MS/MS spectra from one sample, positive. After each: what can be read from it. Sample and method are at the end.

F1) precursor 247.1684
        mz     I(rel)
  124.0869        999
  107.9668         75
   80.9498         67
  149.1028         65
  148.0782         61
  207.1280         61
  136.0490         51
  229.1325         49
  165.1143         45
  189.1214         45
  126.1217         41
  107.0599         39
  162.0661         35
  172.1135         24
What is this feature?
Best ion formula, uncertain: C12H19N6+. It comes off at 554 s.
Fragment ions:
- 124.0869 = C6H10N3+ (C6H9N3 lost)
- 165.1143 = C8H13N4+ (C4H6N2 lost)

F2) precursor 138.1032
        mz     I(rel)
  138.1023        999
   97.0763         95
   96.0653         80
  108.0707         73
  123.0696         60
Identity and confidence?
Best ion formula, uncertain: C7H12N3+. It comes off at 564 s.

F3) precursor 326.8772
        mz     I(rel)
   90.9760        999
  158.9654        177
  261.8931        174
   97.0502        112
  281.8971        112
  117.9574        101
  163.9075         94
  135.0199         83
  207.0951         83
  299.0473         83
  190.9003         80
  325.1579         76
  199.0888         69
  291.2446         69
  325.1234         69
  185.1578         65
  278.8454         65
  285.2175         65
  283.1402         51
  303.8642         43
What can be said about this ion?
Reads as salt cluster ion (C2H6O6Cl2Na4K+). This scan alone may not settle the call. It comes off at 564 s.

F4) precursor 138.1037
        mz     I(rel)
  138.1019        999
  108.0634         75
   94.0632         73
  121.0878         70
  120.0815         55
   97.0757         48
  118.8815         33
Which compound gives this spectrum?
Best ion formula, uncertain: C7H12N3+. This scan alone may not settle the call. It comes off at 564 s.

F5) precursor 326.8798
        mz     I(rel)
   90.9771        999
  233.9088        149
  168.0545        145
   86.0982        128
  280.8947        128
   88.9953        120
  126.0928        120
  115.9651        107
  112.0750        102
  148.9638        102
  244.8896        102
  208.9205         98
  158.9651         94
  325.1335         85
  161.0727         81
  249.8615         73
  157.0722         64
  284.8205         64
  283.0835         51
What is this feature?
Reads as salt cluster ion (C2H6O6Cl2Na4K+). This scan alone may not settle the call. It comes off at 566 s.

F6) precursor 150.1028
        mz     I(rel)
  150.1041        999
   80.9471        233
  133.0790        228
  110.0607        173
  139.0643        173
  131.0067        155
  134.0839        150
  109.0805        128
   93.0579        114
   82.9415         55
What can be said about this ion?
Best ion formula, uncertain: C8H12N3+. This scan alone may not settle the call. It comes off at 569 s.

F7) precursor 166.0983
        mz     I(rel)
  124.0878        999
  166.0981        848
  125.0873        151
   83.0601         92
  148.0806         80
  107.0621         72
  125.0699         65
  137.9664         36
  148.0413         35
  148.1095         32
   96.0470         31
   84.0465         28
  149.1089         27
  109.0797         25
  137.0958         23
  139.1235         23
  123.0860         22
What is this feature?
Likely formula C8H11N3O ([M+H]+, ion C8H12N3O+). Likely class: Organonitrogen compounds. This scan alone may not settle the call. It comes off at 571 s.
Fragment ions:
- 83.0601 = C4H7N2+ (C4H5NO lost)
- 107.0621 = C6H7N2+ (C2H5NO lost)
- 124.0878 = C6H10N3+ (C2H2O lost)
- 125.0699 = C6H9N2O+ (C2H3N lost)
- 166.0981 = precursor
Possible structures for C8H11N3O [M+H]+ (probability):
- N-(2,5-dimethylpyrimidin-4-yl)acetamide, CC(=O)Nc1nc(C)ncc1C (in silico): 7%
- N-(2,6-dimethylpyrimidin-4-yl)acetamide, CC(=O)Nc1cc(C)nc(C)n1 (in silico): 6%
- N-(4,6-dimethylpyrimidin-2-yl)acetamide, CC(=O)Nc1nc(C)cc(C)n1: 5%
- something else: 82%

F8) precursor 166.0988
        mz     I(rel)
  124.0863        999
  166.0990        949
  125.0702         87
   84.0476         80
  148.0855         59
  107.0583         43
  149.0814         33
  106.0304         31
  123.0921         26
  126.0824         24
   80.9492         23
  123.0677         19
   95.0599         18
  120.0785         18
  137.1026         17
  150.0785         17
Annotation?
Likely formula C8H11N3O ([M+H]+, ion C8H12N3O+). It comes off at 573 s.
Fragment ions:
- 124.0863 = C6H10N3+ (C2H2O lost)
- 125.0702 = C6H9N2O+ (C2H3N lost)
- 166.0990 = precursor
Possible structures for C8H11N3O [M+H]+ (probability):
- N-(2,4-diaminophenyl)acetamide, CC(=O)Nc1ccc(N)cc1N: 6%
- CC(=O)Nc1ccc(C)c(N)n1 (in silico): 5%
- CC(=O)Nc1nc(N)ccc1C (in silico): 4%
- CC(=O)Nc1cc(C)cc(N)n1 (in silico): 4%
- something else: 81%

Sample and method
Species named by the depositors: Escherichia coli
Mass spectrometer: maXis 4G
Study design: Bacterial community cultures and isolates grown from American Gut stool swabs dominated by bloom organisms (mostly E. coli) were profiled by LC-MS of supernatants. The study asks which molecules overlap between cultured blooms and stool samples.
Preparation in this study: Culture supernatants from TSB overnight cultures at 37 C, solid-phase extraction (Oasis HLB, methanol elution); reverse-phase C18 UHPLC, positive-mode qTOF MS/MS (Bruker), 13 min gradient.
Material: culture supernatant
Extract: solid-phase extraction, methanol eluate
Medium: tryptic soy broth
Dataset: AMG Bloom Attack
